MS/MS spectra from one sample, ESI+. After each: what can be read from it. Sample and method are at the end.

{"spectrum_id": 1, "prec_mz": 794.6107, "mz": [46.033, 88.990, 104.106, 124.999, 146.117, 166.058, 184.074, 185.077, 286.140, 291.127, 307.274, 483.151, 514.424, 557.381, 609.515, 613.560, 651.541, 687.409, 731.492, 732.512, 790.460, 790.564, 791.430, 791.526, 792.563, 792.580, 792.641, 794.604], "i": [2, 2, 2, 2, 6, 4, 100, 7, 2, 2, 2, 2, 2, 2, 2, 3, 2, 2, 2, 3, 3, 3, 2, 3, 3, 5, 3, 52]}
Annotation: Probably PC O-38:5, C46H84NO7P, as [M+H]+. Eluted at 669 s.

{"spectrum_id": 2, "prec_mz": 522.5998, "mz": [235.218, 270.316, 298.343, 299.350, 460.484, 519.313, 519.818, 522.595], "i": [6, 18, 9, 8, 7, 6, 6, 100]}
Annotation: Ion formula probably C36H76N+. Eluted at 680 s.

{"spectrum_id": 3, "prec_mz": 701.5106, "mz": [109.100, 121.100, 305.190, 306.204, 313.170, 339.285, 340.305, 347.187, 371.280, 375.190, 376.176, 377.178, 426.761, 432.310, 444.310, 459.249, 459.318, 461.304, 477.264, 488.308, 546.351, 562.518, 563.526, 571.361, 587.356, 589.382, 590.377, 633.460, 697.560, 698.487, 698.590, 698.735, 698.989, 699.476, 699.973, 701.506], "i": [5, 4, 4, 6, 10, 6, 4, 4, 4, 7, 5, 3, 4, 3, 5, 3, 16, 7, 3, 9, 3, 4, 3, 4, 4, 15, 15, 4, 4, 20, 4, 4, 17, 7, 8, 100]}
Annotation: Ion formula probably C39H74O8P+. Eluted at 681 s.

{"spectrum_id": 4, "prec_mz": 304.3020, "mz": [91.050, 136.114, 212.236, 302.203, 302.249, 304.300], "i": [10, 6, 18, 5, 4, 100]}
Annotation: Ion formula probably C21H38N+. Likely class: Benzene and substituted derivatives. Eluted at 683 s.

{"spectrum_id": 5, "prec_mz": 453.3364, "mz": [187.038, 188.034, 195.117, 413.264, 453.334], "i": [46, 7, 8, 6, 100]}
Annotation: Assigned ions: 195.117 C15H15+, 187.038 C11H7O3+. Ion formula probably C30H45O3+. Eluted at 692 s.

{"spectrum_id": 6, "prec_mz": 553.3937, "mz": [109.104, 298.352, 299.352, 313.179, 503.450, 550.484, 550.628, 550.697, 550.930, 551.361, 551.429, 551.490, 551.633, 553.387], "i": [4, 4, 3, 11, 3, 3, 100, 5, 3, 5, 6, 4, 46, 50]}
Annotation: Ion formula probably C30H58NaO5S+. This scan alone may not settle the call. Some main peaks are unassigned, so the spectrum may be mixed. Eluted at 697 s.

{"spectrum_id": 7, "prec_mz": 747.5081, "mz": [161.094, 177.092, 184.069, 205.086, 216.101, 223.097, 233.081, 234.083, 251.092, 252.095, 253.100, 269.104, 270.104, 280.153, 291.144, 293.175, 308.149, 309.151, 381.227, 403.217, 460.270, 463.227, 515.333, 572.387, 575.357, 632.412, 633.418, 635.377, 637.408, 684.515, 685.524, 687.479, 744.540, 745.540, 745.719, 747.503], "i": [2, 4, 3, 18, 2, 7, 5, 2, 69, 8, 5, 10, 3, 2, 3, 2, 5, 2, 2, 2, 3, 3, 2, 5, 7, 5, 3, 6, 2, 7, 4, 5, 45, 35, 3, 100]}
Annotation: Ion formula probably C41H72NaO10+. Eluted at 704 s.

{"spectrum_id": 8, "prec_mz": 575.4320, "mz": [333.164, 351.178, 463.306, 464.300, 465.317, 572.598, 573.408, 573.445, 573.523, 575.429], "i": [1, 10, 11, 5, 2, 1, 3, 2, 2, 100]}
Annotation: C33H60NaO6+; most likely C33H60O6 as [M+Na]+. No structure assigned. This scan alone may not settle the call. Eluted at 718 s.
Candidates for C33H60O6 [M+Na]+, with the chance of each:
tris(2-ethylhexyl) cyclohexane-1,2,4-tricarboxylate, CCCCC(CC)COC(=O)C1CCC(C(=O)OCC(CC)CCCC)C(C(=O)OCC(CC)CCCC)C1, p=0.22
tris(2-ethylhexyl) cyclohexane-1,3,5-tricarboxylate, CCCCC(CC)COC(=O)C1CC(C(=O)OCC(CC)CCCC)CC(C(=O)OCC(CC)CCCC)C1, p=0.07
tris(2-ethylhexyl) cyclohexane-1,2,3-tricarboxylate, CCCCC(CC)COC(=O)C1CCCC(C(=O)OCC(CC)CCCC)C1C(=O)OCC(CC)CCCC, p=0.03
something else, p=0.68

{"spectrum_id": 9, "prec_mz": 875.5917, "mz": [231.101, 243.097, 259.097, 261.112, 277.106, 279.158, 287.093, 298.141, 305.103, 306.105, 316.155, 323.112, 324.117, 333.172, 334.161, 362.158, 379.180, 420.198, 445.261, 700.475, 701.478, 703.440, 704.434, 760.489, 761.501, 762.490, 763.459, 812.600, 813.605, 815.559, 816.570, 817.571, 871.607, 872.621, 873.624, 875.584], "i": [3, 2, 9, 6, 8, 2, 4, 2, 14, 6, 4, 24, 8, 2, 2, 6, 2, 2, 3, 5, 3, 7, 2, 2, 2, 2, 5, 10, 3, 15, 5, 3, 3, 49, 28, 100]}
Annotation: Assigned ions: 817.571 C46H82NaO10+, 763.459 C40H68NaO12+, 703.440 C38H64NaO10+, 287.093 C16H15O5+. Ion formula probably C48H84NaO12+. Eluted at 729 s.

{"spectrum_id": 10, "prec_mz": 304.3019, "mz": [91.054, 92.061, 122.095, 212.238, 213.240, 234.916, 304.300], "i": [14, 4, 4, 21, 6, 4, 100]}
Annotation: Fragments: 212.238 C14H30N+, 91.054 C7H7+. Likely Benzododecinium, CCCCCCCCCCCC[N+](C)(C)Cc1ccccc1 or a close isomer (C21H38N, [M]+). Likely class: Benzene and substituted derivatives. Eluted at 838 s.
Candidates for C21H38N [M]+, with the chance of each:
Benzododecinium, CCCCCCCCCCCC[N+](C)(C)Cc1ccccc1, p=0.83
something else, p=0.17

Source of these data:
Sample origin: Cyanobacteria
Mass spectrometer: maXis
Preparation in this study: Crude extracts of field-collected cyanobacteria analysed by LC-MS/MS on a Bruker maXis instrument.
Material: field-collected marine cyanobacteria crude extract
Method: maXis LC-MS/MS
Study: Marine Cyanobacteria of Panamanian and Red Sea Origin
